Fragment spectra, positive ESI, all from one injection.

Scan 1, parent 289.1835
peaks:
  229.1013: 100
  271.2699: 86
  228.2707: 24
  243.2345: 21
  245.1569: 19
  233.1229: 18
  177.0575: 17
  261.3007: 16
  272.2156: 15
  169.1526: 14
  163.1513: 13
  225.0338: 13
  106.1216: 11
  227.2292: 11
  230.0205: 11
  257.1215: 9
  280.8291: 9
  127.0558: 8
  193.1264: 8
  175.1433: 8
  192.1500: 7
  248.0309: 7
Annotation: Neutral losses: C4H8 to 233.1229. Low-mass fragments fit 163.1513 C12H19+. Retention time: 88.8 min.

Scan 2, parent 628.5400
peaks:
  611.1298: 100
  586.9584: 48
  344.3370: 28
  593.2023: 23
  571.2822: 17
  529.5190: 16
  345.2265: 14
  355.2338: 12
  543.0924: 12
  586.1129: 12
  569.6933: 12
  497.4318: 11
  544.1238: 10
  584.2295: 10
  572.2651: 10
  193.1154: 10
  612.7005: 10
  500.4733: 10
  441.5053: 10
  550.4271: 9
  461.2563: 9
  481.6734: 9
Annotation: Reads as inorganic or metal-containing ion. This scan alone may not settle the call. Retention time: 87.2 min.

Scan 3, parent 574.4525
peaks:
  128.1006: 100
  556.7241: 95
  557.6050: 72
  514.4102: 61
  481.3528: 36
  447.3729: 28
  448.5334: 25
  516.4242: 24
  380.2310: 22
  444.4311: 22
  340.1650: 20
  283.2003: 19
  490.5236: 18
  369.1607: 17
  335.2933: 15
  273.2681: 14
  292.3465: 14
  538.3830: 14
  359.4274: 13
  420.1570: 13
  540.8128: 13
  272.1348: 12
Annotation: Tentative composition C35H60NO5+. This scan alone may not settle the call. Some main peaks are unassigned, so the spectrum may be mixed. Retention time: 84.5 min.

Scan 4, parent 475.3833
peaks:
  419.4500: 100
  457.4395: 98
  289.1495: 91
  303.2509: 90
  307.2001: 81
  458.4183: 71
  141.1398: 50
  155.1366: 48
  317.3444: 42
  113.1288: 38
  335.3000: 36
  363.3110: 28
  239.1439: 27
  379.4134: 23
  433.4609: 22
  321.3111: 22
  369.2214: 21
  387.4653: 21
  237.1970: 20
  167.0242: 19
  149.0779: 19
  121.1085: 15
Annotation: Low-mass fragments fit 141.1398 C8H17N2+. Retention time: 85.2 min.

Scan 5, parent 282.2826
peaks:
  282.2823: 100  # precursor
  247.2447: 31  # C18H31+ loss of H2O + NH3
  265.2557: 28  # C18H33O+ loss of NH3
  97.1023: 14  # C7H13+
  114.0926: 11  # C6H12NO+
  135.1183: 10  # C10H15+
  111.1181: 10  # C8H15+
  149.1341: 10  # C11H17+
  128.1084: 9  # C7H14NO+
  95.0866: 8  # C7H11+
  100.0768: 8  # C5H10NO+
  109.1024: 7  # C8H13+
  121.1025: 7  # C9H13+
  142.1241: 7  # C8H16NO+
  163.1499: 6
  111.0817: 6  # C7H11O+
  156.1401: 6  # C9H18NO+
  123.1182: 5  # C9H15+
  177.1657: 5
  125.0974: 5  # C8H13O+
  170.1559: 5  # C10H20NO+
  139.1132: 4  # C9H15O+
Annotation: Tentatively the lipid FA 18:1 amide (C18H35NO, [M+H]+). Retention time: 87.5 min.

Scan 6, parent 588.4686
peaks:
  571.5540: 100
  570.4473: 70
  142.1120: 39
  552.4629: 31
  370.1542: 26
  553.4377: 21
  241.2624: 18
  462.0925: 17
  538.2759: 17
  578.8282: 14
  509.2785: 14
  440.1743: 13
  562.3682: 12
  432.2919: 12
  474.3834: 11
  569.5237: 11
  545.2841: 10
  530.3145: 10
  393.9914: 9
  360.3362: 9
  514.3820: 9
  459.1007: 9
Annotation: Tentative composition C36H62NO5+. This scan alone may not settle the call. Retention time: 85.5 min.

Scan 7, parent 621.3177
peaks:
  565.2525: 100  # C29H43O7P2+ loss of C4H8
  509.2281: 45  # C26H39O6P2+
  621.3143: 20  # precursor
  335.1622: 18
  271.1841: 15
  433.1819: 12
  241.1436: 8  # C13H21O4+
  427.1746: 5
  453.1125: 5
  279.0936: 5
  215.0965: 4  # C7H21O3P2+
Annotation: Ion C33H51O7P2+, likely [M+H]+ of C33H50O7P2; structure open. This scan alone may not settle the call. Retention time: 84.8 min.
Structure candidates for C33H50O7P2 [M+H]+, most likely first: 0.29 CC(C)(C)c1ccc(OP2OCC3(CO2)COP(=O)(Oc2ccc(C(C)(C)C)cc2C(C)(C)C)OC3)c(C(C)(C)C)c1; 0.03 CC(C)(C)c1ccc(OP2(=O)OCC3(CO2)COP(=O)(c2ccc(C(C)(C)C)cc2C(C)(C)C)OC3)c(C(C)(C)C)c1 (in silico); 0.68 none of these

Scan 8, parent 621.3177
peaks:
  565.2568: 100  # C29H43O7P2+ loss of C4H8
  509.2196: 46
  335.1671: 20
  271.2175: 14
  433.1545: 11  # C19H31O7P2+
  241.1770: 7
  279.1198: 6
  215.1531: 5
  453.1304: 4  # C21H27O7P2+
  427.0659: 4
  565.9614: 4
Annotation: Ion C33H51O7P2+, likely [M+H]+ of C33H50O7P2; structure open. Class: Benzene and substituted derivatives. This scan alone may not settle the call. Retention time: 85.9 min.
Structure candidates for C33H50O7P2 [M+H]+, most likely first: 0.29 CC(C)(C)c1ccc(OP2OCC3(CO2)COP(=O)(Oc2ccc(C(C)(C)C)cc2C(C)(C)C)OC3)c(C(C)(C)C)c1; 0.03 CC(C)(C)c1ccc(OP2(=O)OCC3(CO2)COP(=O)(c2ccc(C(C)(C)C)cc2C(C)(C)C)OC3)c(C(C)(C)C)c1 (in silico); 0.68 none of these

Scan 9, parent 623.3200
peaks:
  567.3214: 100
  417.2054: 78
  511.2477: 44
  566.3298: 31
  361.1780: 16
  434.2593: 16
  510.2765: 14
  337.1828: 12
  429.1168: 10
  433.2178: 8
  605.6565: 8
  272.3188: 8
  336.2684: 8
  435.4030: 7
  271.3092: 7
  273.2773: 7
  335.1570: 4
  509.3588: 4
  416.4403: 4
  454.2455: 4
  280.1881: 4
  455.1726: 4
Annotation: Tentative composition C33H51O7P2+. The selected precursor is its M+2 isotope peak. Retention time: 86.8 min.

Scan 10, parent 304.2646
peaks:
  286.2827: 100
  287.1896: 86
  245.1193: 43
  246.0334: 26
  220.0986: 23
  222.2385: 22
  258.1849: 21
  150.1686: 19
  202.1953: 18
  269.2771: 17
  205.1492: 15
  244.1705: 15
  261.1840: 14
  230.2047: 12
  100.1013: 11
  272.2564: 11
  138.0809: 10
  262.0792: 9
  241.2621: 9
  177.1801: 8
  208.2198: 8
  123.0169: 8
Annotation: Ion formula C18H35NNaO+; adduct and structure open. This ion alone may not settle the call. Some main peaks are unassigned, so the spectrum may be mixed. Retention time: 83.8 min.

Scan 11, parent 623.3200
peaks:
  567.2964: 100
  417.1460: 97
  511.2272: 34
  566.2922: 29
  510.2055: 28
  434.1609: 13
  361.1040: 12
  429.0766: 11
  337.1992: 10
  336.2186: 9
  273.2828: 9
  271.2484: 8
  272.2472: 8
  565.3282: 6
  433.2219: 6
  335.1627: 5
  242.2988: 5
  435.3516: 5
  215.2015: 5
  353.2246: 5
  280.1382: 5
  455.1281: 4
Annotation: Tentative composition C33H51O7P2+. The selected precursor is its M+2 isotope peak. Retention time: 85.7 min.

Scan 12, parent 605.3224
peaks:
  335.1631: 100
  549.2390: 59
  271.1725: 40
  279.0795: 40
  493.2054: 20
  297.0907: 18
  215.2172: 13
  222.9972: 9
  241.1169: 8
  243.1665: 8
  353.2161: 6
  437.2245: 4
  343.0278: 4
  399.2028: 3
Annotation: Ion formula C33H51O6P2+; adduct and structure open. This scan alone may not settle the call. Retention time: 86.6 min.

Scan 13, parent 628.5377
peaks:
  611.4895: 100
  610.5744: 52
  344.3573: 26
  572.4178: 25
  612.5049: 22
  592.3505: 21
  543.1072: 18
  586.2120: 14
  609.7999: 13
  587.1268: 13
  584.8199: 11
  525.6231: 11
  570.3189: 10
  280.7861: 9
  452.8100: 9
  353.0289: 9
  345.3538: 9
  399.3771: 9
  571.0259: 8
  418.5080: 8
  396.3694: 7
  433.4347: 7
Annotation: Reads as inorganic or metal-containing ion. This scan alone may not settle the call. Retention time: 84.8 min.

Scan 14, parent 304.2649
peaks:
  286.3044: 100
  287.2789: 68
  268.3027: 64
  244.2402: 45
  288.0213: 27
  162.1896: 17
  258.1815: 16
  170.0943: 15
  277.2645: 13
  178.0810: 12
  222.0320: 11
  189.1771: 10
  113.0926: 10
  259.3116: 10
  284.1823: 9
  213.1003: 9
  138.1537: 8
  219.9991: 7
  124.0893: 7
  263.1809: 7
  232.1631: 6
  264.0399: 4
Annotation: Tentative composition C18H35NNaO+. This ion alone may not settle the call. Some main peaks are unassigned, so the spectrum may be mixed. Retention time: 87.0 min.

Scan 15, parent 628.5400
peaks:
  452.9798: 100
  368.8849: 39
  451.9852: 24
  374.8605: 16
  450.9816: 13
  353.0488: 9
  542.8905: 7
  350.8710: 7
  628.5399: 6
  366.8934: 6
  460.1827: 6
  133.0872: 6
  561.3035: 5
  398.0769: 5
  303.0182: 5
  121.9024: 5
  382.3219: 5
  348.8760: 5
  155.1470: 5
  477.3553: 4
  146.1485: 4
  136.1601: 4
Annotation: Reads as inorganic or metal-containing ion. Retention time: 85.8 min.

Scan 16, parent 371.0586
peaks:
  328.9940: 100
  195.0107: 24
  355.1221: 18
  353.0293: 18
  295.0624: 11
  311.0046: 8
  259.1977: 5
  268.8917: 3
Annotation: Reads as metal adduct ion. This scan alone may not settle the call. Retention time: 86.5 min.

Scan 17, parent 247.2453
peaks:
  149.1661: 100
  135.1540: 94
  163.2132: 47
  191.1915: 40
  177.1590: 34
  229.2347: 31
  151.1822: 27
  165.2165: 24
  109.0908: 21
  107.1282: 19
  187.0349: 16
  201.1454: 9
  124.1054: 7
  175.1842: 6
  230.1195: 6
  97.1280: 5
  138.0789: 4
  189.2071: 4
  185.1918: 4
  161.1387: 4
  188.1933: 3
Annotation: Ion formula C18H31+; adduct and structure open. This scan alone may not settle the call. Some main peaks are unassigned, so the spectrum may be mixed. Retention time: 88.3 min.

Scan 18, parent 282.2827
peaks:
  282.2824: 100  # precursor
  247.2449: 31  # C18H31+ loss of H2O + NH3
  265.2558: 28  # C18H33O+ loss of NH3
  97.1023: 15  # C7H13+
  114.0927: 12  # C6H12NO+
  111.1182: 11  # C8H15+
  135.1184: 10  # C10H15+
  128.1084: 9  # C7H14NO+
  149.1342: 9  # C11H17+
  95.0867: 9  # C7H11+
  109.1024: 7  # C8H13+
  142.1242: 7  # C8H16NO+
  100.0769: 7  # C5H10NO+
  121.1026: 7  # C9H13+
  163.1500: 6
  111.0817: 5  # C7H11O+
  139.1132: 5  # C9H15O+
  156.1401: 5  # C9H18NO+
  125.0975: 5  # C8H13O+
  177.1660: 5
  123.1182: 5  # C9H15+
  170.1559: 4  # C10H20NO+
Annotation: Tentatively the lipid FA 18:1 amide (C18H35NO, [M+H]+). Retention time: 85.3 min.

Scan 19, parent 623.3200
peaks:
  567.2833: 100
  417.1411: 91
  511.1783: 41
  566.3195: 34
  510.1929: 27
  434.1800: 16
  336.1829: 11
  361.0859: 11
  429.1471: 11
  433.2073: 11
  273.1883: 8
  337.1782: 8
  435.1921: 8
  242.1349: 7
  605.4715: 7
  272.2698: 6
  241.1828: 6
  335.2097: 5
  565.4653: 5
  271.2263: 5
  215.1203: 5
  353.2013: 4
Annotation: Tentative composition C33H51O7P2+. The selected precursor is its M+2 isotope peak. Retention time: 84.6 min.

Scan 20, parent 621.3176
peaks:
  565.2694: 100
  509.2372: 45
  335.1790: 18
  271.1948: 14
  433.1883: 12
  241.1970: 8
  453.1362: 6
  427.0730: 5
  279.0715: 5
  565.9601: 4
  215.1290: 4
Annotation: Ion formula C33H51O7P2+; adduct and structure open. This scan alone may not settle the call. Retention time: 83.7 min.

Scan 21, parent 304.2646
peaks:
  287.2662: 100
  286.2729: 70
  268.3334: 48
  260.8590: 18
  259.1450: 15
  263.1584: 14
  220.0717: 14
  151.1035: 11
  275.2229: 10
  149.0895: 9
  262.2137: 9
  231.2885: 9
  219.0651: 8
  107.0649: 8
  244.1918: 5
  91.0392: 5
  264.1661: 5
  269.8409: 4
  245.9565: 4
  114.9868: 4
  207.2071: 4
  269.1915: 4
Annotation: Ion formula C18H35NNaO+; adduct and structure open. This ion alone may not settle the call. Some main peaks are unassigned, so the spectrum may be mixed. Retention time: 84.9 min.

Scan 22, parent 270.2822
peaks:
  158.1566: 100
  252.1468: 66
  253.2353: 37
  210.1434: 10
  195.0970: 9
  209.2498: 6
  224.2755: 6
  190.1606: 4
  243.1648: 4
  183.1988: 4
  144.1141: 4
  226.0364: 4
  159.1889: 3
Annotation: Tentative composition C17H36NO+. Some main peaks are unassigned, so the spectrum may be mixed. Retention time: 84.9 min.

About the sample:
Sample origin: Mus musculus
Acquired on: LTQ Orbitrap Velos
Preparation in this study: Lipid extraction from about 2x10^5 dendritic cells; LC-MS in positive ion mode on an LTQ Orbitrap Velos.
Time: 0 h
Method: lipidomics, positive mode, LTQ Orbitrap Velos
Treatment: untreated
Material: dendritic cells
Dataset: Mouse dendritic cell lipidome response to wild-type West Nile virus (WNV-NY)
